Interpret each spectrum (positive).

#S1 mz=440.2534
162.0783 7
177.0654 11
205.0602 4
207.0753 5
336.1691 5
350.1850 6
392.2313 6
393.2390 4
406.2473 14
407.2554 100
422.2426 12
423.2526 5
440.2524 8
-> Neutral losses: H2O to 422.2426. Tentative formulas, best first: C25H34N3O4+ (score 0.41, explains 100%). Eluted at 4143 s.

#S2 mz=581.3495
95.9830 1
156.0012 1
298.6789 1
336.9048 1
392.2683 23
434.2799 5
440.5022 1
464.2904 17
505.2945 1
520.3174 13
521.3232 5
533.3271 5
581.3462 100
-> Tentative formulas, best first: C35H49O7+ (score 0.19, explains 76%). Eluted at 4293 s.

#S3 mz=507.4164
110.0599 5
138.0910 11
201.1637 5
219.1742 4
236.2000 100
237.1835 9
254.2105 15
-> Best ion formula, uncertain: C30H55N2O4+. Eluted at 4257 s.

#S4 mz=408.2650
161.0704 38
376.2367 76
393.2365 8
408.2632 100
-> Neutral losses: CH4O to 376.2367. Best ion formula, uncertain: C25H34N3O2+. A better scan would help confirm this. Eluted at 4277 s.

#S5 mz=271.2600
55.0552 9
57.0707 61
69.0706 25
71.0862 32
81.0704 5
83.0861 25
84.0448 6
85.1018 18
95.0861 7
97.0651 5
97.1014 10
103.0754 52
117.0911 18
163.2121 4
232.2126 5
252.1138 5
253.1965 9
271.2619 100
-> Small ions: 71.0862 C5H11+, 69.0706 C5H9+. Eluted at 4215 s.

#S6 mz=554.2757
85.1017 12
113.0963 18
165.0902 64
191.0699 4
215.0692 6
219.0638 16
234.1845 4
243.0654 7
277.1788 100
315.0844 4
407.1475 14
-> Small ions: 113.0963 C7H13O+, 85.1017 C6H13+. Tentative formulas, best first: C31H40NO8+ (score 0.83, explains 88%). If right, neutral C31H39NO8, [M+H]+. Eluted at 4034 s.

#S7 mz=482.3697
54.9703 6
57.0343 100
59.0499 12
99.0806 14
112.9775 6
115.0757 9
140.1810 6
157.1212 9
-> Likely formula C24H48O8 ([M+NH4]+, ion C24H52NO8+). Eluted at 4061 s.
Structure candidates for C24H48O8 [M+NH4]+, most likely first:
- C=CCOCC(C)OCC(C)OCC(C)OCC(C)OCC(C)OCC(C)OCC(C)O (in silico) (22%)
- other (78%)

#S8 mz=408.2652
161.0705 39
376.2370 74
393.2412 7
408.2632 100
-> Neutral losses: CH4O to 376.2370. Likely formula C25H33N3O2 ([M+H]+, ion C25H34N3O2+). A better scan would help confirm this. Eluted at 4329 s.
Structure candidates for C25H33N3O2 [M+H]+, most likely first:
- Premarineosin A, COC1=CC(c2ccc[nH]2)=NC12OC(C)CC1CCCCCCCc3ccc([nH]3)C12 (27%)
- COC1=CC(c2ccc[nH]2)=NC1=Cc1ccc(CCCCCCCCCC(C)=O)[nH]1 (5%)
- other (68%)

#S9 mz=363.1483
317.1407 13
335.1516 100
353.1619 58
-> Neutral losses: CO to 335.1516, CH2O2 to 317.1407. Eluted at 4351 s.

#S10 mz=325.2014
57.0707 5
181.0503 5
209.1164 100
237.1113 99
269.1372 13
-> Neutral losses: C4H8 to 269.1372. Likely formula C18H28O5 ([M+H]+, ion C18H29O5+). Eluted at 4292 s.

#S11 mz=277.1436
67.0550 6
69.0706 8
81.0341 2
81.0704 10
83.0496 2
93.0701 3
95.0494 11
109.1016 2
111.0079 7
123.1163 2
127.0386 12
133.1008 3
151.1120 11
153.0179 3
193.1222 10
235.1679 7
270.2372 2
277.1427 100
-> Likely formula C16H20O4 ([M+H]+, ion C16H21O4+). Likely class: Pyrans. Eluted at 3970 s.
Structure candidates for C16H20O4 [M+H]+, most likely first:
- CCCCCC=CC=CC(=O)Cc1cc(O)cc(=O)o1 (in silico) (20%)
- other (80%)

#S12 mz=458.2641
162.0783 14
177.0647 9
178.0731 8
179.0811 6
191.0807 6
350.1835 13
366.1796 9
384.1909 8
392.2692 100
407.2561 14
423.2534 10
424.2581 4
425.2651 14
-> Tentative formulas, best first: C25H36N3O5+ (score 0.12, explains 89%). Eluted at 4140 s.

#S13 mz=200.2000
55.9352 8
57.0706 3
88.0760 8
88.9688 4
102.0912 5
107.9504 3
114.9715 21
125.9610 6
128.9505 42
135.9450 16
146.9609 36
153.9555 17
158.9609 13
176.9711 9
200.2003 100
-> Likely formula C12H25NO ([M+H]+, ion C12H26NO+). Some main peaks are unassigned, so the spectrum may be mixed. Eluted at 4334 s.

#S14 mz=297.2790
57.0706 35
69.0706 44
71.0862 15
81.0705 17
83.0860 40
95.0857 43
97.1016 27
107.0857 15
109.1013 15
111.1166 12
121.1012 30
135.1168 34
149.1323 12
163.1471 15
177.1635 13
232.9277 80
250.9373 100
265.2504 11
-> Composition C19H37O2+; not identified further. Eluted at 4067 s.

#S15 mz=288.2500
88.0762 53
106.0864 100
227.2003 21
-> Small ions: 88.0762 C4H10NO+. Eluted at 4058 s.

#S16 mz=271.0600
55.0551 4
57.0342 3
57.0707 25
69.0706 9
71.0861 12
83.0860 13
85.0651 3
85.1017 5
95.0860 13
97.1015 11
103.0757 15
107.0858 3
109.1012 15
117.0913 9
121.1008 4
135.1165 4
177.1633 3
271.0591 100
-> Small ions: 103.0757 C5H11O2+, 83.0860 C6H11+, 71.0861 C5H11+, 69.0706 C5H9+, 57.0707 C4H9+. Eluted at 3977 s.

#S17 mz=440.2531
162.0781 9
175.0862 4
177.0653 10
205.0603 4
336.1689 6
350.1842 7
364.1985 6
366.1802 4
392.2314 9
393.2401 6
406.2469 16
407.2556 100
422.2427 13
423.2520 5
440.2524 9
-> Neutral losses: H2O to 422.2427. Tentative formulas, best first: C25H34N3O4+ (score 0.37, explains 96%). Eluted at 4105 s.

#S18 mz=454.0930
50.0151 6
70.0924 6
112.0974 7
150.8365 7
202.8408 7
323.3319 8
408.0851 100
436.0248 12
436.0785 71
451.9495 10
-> Neutral losses: CH2O2 to 408.0851. Tentative formulas, best first: C26H16NO7+ (score 0.81, explains 51%). If right, neutral C26H15NO7, [M+H]+. Eluted at 3969 s.

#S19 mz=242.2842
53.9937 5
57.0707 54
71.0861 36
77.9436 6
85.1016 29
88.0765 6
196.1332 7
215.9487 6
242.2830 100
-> Composition C16H36N+; not identified further. Likely class: Organonitrogen compounds. A better scan would help confirm this. Eluted at 4082 s.

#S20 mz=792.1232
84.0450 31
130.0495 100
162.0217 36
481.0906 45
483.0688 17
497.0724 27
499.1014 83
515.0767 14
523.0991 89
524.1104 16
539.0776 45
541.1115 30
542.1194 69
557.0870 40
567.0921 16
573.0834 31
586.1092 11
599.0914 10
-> Small ions: 130.0495 C5H8NO3+, 84.0450 C4H6NO+. Commonly read as 84.0450 (glutamate or glutamine fragment), though other structures fit. Eluted at 3976 s.

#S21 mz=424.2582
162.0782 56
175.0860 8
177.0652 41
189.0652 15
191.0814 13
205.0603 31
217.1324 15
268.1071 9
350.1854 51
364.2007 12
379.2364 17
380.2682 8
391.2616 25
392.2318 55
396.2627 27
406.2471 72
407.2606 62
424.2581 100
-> Neutral losses: H2O to 406.2471, CO to 396.2627, CH4O to 392.2318, CH3NO to 379.2364. Eluted at 4118 s.

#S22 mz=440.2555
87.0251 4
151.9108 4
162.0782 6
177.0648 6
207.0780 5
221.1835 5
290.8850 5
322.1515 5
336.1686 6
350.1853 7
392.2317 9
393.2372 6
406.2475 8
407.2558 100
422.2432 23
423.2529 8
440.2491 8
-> Neutral losses: H2O to 422.2432. Composition C25H34N3O4+; not identified further. A better scan would help confirm this. Eluted at 4283 s.

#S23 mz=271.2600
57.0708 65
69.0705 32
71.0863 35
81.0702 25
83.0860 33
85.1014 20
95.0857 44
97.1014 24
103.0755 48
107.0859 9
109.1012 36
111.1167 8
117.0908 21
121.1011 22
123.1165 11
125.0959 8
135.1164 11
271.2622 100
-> Small ions: 71.0863 C5H11+, 69.0705 C5H9+. Eluted at 3976 s.

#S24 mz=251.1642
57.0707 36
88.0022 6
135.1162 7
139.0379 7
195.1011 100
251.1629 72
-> Neutral losses: C4H8 to 195.1011. Tentatively 3,5-Di-Tert-Butyl-4-Hydroxybenzoic Acid, CC(C)(C)c1cc(C(=O)O)cc(C(C)(C)C)c1O (C15H22O3, [M+H]+). Likely class: Benzene and substituted derivatives. Eluted at 3986 s.
Structure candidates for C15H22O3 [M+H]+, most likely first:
- 3,5-Di-Tert-Butyl-4-Hydroxybenzoic Acid, CC(C)(C)c1cc(C(=O)O)cc(C(C)(C)C)c1O (55%)
- other (45%)

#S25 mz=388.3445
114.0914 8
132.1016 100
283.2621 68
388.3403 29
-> Likely 2-[bis(2-hydroxyethyl)amino]ethyl hexadecanoate, CCCCCCCCCCCCCCCC(=O)OCCN(CCO)CCO or a close isomer (C22H45NO4, [M+H]+). Likely class: Fatty Acyls. Eluted at 4230 s.
Structure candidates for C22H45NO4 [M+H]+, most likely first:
- 2-[bis(2-hydroxyethyl)amino]ethyl hexadecanoate, CCCCCCCCCCCCCCCC(=O)OCCN(CCO)CCO (70%)
- other (30%)

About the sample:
Source: Streptomyces coelicolor
MS platform: Diones UltiMate 3000
Preparation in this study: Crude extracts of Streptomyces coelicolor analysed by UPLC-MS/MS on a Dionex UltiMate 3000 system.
Study: Streptomyces data August 2019
